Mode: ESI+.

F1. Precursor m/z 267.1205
97.065 ... 4 [C6H9O+]
100.076 ... 3
113.060 ... 4 [C6H9O2+]
123.042 ... 13 [C5H8NaO2+]
123.081 ... 5
135.081 ... 2 [C9H11O+]
161.095 ... 2 [C9H14NaO+]
179.104 ... 29 [C9H16NaO2+ loss of C3H4O3]
191.068 ... 5 [C9H12NaO3+ loss of C3H8O2]
203.105 ... 2 [C11H16NaO2+ loss of CH2O2 + H2O]
209.079 ... 52 [C9H14NaO4+ loss of C3H6O]
210.083 ... 3
221.115 ... 8 [C11H18NaO3+ loss of CH2O2]
249.110 ... 6 [C12H18NaO4+ loss of H2O]
267.121 ... 100 [precursor]
Result: C12H20NaO5+; most likely C12H20O5 as [M+Na]+. No structure assigned. (p = 0.88). RT 1.9 min.

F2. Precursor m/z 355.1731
70.065 ... 7
84.081 ... 7
86.096 ... 5
91.888 ... 5
95.047 ... 5 [C4H8NaO+]
116.071 ... 4
118.978 ... 4
124.839 ... 4
125.021 ... 28 [C4H6NaO3+]
163.073 ... 12 [C8H12NaO2+]
183.063 ... 31 [C7H12NaO4+]
223.094 ... 100 [C10H16NaO4+]
224.098 ... 8
355.173 ... 49 [precursor]
Result: Ion formula probably C16H28NaO7+. (p = 0.71). RT 1.9 min.

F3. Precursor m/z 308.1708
81.070 ... 16 [C6H9+]
83.049 ... 17 [C5H7O+]
95.086 ... 19 [C7H11+]
97.065 ... 100 [C6H9O+]
99.081 ... 15 [C6H11O+]
101.060 ... 40 [C5H9O2+]
109.065 ... 43 [C7H9O+]
113.060 ... 35 [C6H9O2+]
115.076 ... 97 [C6H11O2+]
123.081 ... 48
125.021 ... 31
125.060 ... 15 [C7H9O2+]
127.076 ... 23 [C7H11O2+]
131.070 ... 14 [C6H11O3+]
141.092 ... 14 [C8H13O2+]
169.086 ... 75 [C9H13O3+]
187.097 ... 15 [C9H15O4+]
227.128 ... 16 [C12H19O4+ loss of CH7NO3]
Result: Ion formula probably C13H26NO7+. (p = 0.75). RT 2.0 min.

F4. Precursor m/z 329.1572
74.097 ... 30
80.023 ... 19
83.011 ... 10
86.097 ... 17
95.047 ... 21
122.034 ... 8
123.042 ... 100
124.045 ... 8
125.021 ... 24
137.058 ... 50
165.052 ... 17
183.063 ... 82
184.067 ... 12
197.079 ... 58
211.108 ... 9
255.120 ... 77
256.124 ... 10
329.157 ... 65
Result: Low-mass fragments fit 86.097 C5H12N+, 74.097 C4H12N+. Possible markers: 86.097 (leucine or isoleucine immonium). RT 2.0 min.

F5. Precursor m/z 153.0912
67.055 ... 25 [C5H7+ loss of C4H6O2]
72.937 ... 38
81.070 ... 22 [C6H9+ loss of C3H4O2]
93.070 ... 39 [C7H9+ loss of C2H4O2]
95.049 ... 47 [C6H7O+ loss of C3H6O]
95.086 ... 59 [C7H11+ loss of C2H2O2]
97.065 ... 33 [C6H9O+ loss of C3H4O]
102.022 ... 24
107.086 ... 38 [C8H11+ loss of CH2O2]
108.045 ... 21
109.065 ... 38 [C7H9O+ loss of C2H4O]
109.101 ... 31 [C8H13+ loss of CO2]
111.081 ... 70 [C7H11O+ loss of C2H2O]
113.964 ... 100
126.055 ... 24
130.017 ... 45
131.975 ... 28
153.091 ... 34 [precursor]
Result: C9H13O2+; most likely C9H12O2 as [M+H]+. No structure assigned. (p = 0.78). RT 2.1 min.
Structure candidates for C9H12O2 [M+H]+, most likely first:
- 2-Propenyl 2,4-hexadienoate, C=CCOC(=O)C=CC=CC, p=0.08
- 4-(5-methyl-2-furanyl)-2-butanone, CC(=O)CCc1ccc(C)o1, p=0.03
- none of these, p=0.89

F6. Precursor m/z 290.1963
74.097 ... 45
86.097 ... 82
97.065 ... 74 [C6H9O+]
99.044 ... 100 [C5H7O2+]
101.060 ... 62 [C5H9O2+]
109.065 ... 40 [C7H9O+]
111.044 ... 27 [C6H7O2+]
111.081 ... 34 [C7H11O+]
113.060 ... 39 [C6H9O2+]
115.076 ... 52 [C6H11O2+]
123.081 ... 40
129.055 ... 80 [C6H9O3+]
139.076 ... 34 [C8H11O2+]
153.091 ... 33 [C9H13O2+]
169.086 ... 80
183.102 ... 27
191.107 ... 23 [C12H15O2+ loss of C2H13NO3]
255.123 ... 37
Result: Ion formula probably C14H28NO5+. (p = 0.80). RT 2.1 min.

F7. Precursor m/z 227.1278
100.112 ... 32
107.086 ... 21 [C8H11+]
109.065 ... 69 [C7H9O+]
111.044 ... 38 [C6H7O2+]
113.060 ... 15 [C6H9O2+]
121.101 ... 64
123.081 ... 100
125.060 ... 16 [C7H9O2+]
139.076 ... 65 [C8H11O2+ loss of C4H8O2]
149.096 ... 31 [C10H13O+ loss of C2H6O3]
151.075 ... 21 [C9H11O2+ loss of C3H8O2]
153.055 ... 22 [C8H9O3+ loss of C4H10O]
163.112 ... 18 [C11H15O+ loss of CH2O2 + H2O]
167.070 ... 17 [C9H11O3+ loss of C3H8O]
169.086 ... 56 [C9H13O3+ loss of C3H6O]
181.086 ... 60 [C10H13O3+ loss of C2H6O]
191.107 ... 16 [C12H15O2+ loss of 2 H2O]
227.126 ... 19 [precursor]
Result: C12H19O4+; most likely C12H18O4 as [M+H]+. No structure assigned. (p = 0.82). RT 2.1 min.

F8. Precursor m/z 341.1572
84.081 ... 5
95.047 ... 4 [C4H8NaO+]
111.005 ... 5 [C3H4NaO3+]
138.065 ... 5
183.063 ... 46 [C7H12NaO4+]
193.120 ... 6 [C10H18NaO2+]
209.079 ... 100 [C9H14NaO4+]
210.082 ... 9
311.110 ... 5 [C13H20NaO7+ loss of C2H6]
341.157 ... 64 [precursor]
Result: C15H26NaO7+; most likely C15H26O7 as [M+Na]+. No structure assigned. (p = 0.79). RT 2.2 min.

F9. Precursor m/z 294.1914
59.050 ... 34 [C3H7O+]
83.049 ... 66 [C5H7O+]
85.029 ... 42 [C4H5O2+]
95.049 ... 51 [C6H7O+]
97.065 ... 100 [C6H9O+]
99.044 ... 45 [C5H7O2+]
101.060 ... 99 [C5H9O2+]
109.065 ... 44 [C7H9O+]
111.044 ... 37 [C6H7O2+]
113.060 ... 98 [C6H9O2+]
115.076 ... 82 [C6H11O2+]
123.081 ... 57
131.071 ... 34 [C6H11O3+]
155.071 ... 33 [C8H11O3+]
165.091 ... 36 [C10H13O2+]
169.086 ... 32
201.076 ... 37
259.117 ... 35
Result: Ion formula probably C13H28NO6+. (p = 0.59). RT 2.2 min.

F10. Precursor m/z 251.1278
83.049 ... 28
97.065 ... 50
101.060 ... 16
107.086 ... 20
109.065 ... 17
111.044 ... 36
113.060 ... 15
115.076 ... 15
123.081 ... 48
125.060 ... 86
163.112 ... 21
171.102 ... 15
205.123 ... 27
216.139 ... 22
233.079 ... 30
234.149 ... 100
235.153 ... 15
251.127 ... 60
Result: Precursor loses CH2O2 to 205.123. Low-mass fragments fit 171.102 C9H15O3+, 125.060 C7H9O2+, 115.076 C6H11O2+, 113.060 C6H9O2+, 111.044 C6H7O2+, 109.065 C7H9O+, 107.086 C8H11+, 101.060 C5H9O2+, 83.049 C5H7O+. RT 2.2 min.

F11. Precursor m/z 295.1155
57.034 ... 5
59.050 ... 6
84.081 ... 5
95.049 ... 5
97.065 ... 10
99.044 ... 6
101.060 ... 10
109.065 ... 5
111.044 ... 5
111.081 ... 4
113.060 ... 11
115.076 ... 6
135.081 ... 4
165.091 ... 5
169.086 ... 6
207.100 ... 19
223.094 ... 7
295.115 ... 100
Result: Low-mass fragments fit 135.081 C9H11O+, 115.076 C6H11O2+, 113.060 C6H9O2+, 111.044 C6H7O2+, 109.065 C7H9O+, 101.060 C5H9O2+, 97.065 C6H9O+, 84.081 C5H10N+, 59.050 C3H7O+, 57.034 C3H5O+. Possible markers: 84.081 (lysine or pipecolate immonium). RT 2.2 min.

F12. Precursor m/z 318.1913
70.029 ... 11
74.097 ... 100
75.100 ... 7
86.097 ... 7
97.065 ... 27 [C6H9O+]
101.060 ... 11 [C5H9O2+]
109.065 ... 8 [C7H9O+]
115.076 ... 22 [C6H11O2+]
120.081 ... 14
123.081 ... 23
130.065 ... 7
143.045 ... 10
146.060 ... 6
159.092 ... 12
188.071 ... 48
205.097 ... 11
274.119 ... 17
318.192 ... 9 [precursor]
Result: Composition C15H28NO6+; not identified further. A better scan would help confirm this. (p = 0.93). RT 2.2 min.

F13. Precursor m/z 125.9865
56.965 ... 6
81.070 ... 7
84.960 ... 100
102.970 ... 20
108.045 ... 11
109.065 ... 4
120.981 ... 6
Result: Probably not a sample metabolite as such: calcium adduct ion, CaC3H4NO2+. (p = 0.65). RT 2.2 min.

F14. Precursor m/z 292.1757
85.029 ... 28 [C4H5O2+]
93.070 ... 21 [C7H9+]
95.086 ... 22 [C7H11+]
97.065 ... 86 [C6H9O+]
99.044 ... 100 [C5H7O2+]
101.060 ... 34 [C5H9O2+]
109.065 ... 38 [C7H9O+]
111.081 ... 58 [C7H11O+]
113.060 ... 25 [C6H9O2+]
115.076 ... 64 [C6H11O2+]
123.081 ... 51
131.071 ... 41 [C6H11O3+]
139.076 ... 22 [C8H11O2+]
153.091 ... 26 [C9H13O2+]
169.086 ... 53
193.123 ... 27 [C12H17O2+ loss of CH9NO4]
211.133 ... 54 [C12H19O3+ loss of CH7NO3]
239.128 ... 20 [C13H19O4+ loss of 2 H2O + NH3]
Result: Ion formula probably C13H26NO6+. (p = 0.58). RT 2.3 min.

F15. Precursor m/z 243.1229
57.034 ... 8 [C3H5O+]
69.070 ... 6 [C5H9+]
86.097 ... 6
93.070 ... 6 [C7H9+]
97.065 ... 28 [C6H9O+]
101.060 ... 4 [C5H9O2+]
109.065 ... 4 [C7H9O+]
111.044 ... 5 [C6H7O2+]
115.076 ... 17 [C6H11O2+]
121.065 ... 100 [C8H9O+]
122.068 ... 19
122.097 ... 56
123.081 ... 4
123.100 ... 10
Result: C12H19O5+; most likely C12H18O5 as [M+H]+. No structure assigned. (p = 0.80). RT 2.3 min.

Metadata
Organism or sample type: Mus musculus
Acquired on: Q Exactive
This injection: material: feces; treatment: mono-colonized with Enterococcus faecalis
Data set: Mono-Colonized GF Reporter Mice
Tags: Germ-free, Mouse
